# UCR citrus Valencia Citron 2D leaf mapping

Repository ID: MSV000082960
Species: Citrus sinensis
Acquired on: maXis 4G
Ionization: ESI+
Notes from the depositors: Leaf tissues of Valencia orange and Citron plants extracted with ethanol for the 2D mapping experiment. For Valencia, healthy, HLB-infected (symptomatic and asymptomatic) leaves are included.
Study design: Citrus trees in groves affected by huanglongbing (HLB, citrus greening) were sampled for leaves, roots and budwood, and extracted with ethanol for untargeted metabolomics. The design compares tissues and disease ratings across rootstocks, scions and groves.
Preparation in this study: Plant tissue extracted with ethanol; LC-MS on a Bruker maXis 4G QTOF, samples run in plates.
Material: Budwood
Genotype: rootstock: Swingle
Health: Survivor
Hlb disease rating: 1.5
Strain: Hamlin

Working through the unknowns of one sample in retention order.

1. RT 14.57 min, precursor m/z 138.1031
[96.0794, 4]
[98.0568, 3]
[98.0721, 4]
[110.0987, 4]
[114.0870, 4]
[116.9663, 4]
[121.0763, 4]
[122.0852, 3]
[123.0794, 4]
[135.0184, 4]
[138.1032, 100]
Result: Likely formula C7H11N3 ([M+H]+, ion C7H12N3+).

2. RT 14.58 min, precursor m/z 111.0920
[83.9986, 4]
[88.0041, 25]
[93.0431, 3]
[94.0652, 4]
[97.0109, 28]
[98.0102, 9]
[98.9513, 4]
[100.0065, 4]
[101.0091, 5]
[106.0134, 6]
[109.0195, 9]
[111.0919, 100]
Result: Ion formula probably C6H11N2+. A better scan would help confirm this.

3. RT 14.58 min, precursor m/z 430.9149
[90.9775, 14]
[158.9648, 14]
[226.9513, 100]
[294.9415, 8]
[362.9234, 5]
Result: Likely inorganic or metal-containing ion. Confidence 0.80.
